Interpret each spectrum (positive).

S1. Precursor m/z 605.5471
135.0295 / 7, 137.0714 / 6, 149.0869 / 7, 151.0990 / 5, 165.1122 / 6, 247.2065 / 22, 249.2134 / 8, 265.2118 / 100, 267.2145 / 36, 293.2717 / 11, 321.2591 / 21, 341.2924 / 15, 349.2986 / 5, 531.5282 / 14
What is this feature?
Best ion formula, uncertain: C39H73O4+. Observed at 71.9 min.

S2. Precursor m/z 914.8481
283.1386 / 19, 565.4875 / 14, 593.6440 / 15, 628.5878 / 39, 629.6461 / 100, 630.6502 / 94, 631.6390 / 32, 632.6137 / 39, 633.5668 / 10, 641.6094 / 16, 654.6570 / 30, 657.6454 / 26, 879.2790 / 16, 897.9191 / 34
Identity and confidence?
Best ion formula, uncertain: C59H112NO5+. Observed at 72.0 min.

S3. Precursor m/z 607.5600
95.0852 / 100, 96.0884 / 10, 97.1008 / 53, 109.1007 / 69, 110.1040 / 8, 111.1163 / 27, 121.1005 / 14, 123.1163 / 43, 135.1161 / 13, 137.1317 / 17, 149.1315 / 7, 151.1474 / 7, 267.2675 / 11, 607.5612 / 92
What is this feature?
Composition C39H75O4+; not identified further. Likely class: Glycerolipids. Observed at 72.0 min.

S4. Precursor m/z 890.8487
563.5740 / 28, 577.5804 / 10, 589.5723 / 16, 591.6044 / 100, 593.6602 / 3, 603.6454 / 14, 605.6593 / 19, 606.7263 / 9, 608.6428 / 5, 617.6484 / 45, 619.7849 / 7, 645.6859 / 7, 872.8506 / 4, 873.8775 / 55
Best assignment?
Best ion formula, uncertain: C57H112NO5+. Observed at 72.1 min.
Ranked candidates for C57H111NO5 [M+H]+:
  CCCCCCCCCCCCCCCCCCC(O)C(CO)NC(=O)CCCCCCCCCC=CCCCCCCOC(=O)CCCCCCCCCCCCCCCCC 0.07
  CCCCCCCCCCCCCCCCCCCCCCCCC(O)C(CO)NC(=O)CCCC=CCCCCCCOC(=O)CCCCCCCCCCCCCCCCC 0.06
  CCCCCCCCCCCCCCCCCCCCCC(O)C(CO)NC(=O)CCCCCCCC=CCCCCCOC(=O)CCCCCCCCCCCCCCCCC 0.06
  CCCCCCCCCCCCCCCCCC(=O)OCCCCCCCCCCCCC=CCCCCCCCCCC(=O)NC(CO)C(O)CCCCCCCCCCCC 0.04
  CCCCCCCCCCCCCCCCCC(=O)OCCCCCCCCCC=CCCCCCCCC(=O)NC(CO)C(O)CCCCCCCCCCCCCCCCC 0.04
  not listed 0.73

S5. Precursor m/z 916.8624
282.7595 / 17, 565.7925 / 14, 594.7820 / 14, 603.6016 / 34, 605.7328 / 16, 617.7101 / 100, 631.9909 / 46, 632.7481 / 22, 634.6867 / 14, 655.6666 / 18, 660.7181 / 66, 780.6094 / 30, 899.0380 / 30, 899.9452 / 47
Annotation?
Best ion formula, uncertain: C59H114NO5+. This scan alone may not settle the call. Observed at 72.2 min.

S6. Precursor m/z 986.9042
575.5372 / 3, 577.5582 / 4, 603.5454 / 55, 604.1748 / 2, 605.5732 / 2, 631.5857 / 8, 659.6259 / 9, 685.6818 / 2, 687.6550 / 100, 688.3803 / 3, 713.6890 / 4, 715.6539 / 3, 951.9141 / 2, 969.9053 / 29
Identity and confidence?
Composition C63H120NO6+; not identified further. This scan alone may not settle the call. Observed at 72.3 min.

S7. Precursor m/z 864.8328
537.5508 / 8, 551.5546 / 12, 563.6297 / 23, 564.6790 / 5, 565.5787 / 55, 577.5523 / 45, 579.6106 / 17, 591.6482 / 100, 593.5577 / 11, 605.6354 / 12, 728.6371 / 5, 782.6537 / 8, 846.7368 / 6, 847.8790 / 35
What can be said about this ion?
Best ion formula, uncertain: C55H110NO5+. Observed at 72.3 min.

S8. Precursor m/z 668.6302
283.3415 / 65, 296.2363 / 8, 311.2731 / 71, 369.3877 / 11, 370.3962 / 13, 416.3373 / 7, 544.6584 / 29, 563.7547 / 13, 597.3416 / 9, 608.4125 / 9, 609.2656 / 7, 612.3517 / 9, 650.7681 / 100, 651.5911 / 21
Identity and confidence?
Best ion formula, uncertain: C45H82NO2+. This scan alone may not settle the call. Much of the strong signal is not assigned to this ion. Observed at 72.3 min.

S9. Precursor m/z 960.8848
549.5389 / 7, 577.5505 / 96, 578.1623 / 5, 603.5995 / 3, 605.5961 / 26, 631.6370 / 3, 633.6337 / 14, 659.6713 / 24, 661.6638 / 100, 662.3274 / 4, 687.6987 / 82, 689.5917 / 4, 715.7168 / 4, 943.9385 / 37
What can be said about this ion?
Composition C61H118NO6+; not identified further. This scan alone may not settle the call. Observed at 72.4 min.

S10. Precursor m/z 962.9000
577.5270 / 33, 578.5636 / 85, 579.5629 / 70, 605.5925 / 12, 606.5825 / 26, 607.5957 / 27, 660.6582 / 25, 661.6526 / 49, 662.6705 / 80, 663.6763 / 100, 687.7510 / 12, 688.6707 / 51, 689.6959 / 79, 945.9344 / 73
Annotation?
Best ion formula, uncertain: C61H120NO6+. This scan alone may not settle the call. Observed at 72.5 min.

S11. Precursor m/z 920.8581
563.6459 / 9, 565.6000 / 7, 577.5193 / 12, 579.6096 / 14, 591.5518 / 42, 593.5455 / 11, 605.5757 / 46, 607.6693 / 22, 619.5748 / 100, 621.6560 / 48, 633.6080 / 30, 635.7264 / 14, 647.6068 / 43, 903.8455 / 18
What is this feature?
Best ion formula, uncertain: C58H114NO6+. Observed at 72.5 min.

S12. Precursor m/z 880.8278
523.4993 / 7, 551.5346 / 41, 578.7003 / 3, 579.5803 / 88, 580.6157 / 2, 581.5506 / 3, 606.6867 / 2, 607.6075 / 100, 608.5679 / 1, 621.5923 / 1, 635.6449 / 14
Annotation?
Composition C55H110NO6+; not identified further. Observed at 72.6 min.

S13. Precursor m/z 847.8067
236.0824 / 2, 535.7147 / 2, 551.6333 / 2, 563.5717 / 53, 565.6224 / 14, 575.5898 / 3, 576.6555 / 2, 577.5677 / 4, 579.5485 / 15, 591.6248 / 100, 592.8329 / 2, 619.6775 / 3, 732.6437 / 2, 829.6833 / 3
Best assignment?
Best ion formula, uncertain: C55H107O5+. This scan alone may not settle the call. Observed at 72.6 min.

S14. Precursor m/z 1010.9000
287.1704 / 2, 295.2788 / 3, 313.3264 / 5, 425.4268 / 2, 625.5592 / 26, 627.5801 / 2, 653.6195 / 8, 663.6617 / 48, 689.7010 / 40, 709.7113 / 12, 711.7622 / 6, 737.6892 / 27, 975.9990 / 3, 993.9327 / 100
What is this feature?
Best ion formula, uncertain: C65H120NO6+. This scan alone may not settle the call. Observed at 72.7 min.

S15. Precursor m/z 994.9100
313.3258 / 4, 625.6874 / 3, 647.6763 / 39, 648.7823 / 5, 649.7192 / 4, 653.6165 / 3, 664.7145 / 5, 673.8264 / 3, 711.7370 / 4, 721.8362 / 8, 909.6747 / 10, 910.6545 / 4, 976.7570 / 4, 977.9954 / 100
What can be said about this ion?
Best ion formula, uncertain: C65H120NO5+. Another ion of the same compound would help confirm this. Much of the strong signal is not assigned to this ion. Observed at 72.8 min.

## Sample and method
Source: Homo sapiens
MS platform: LTQ Orbitrap Velos
Preparation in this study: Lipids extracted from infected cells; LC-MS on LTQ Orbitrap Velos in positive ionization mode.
Time: 0 h post-infection
Dose: MOI 5
Strain: 2B4
Treatment: icSARS-CoV infection
Method: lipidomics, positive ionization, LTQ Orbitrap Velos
Material: cells
Project: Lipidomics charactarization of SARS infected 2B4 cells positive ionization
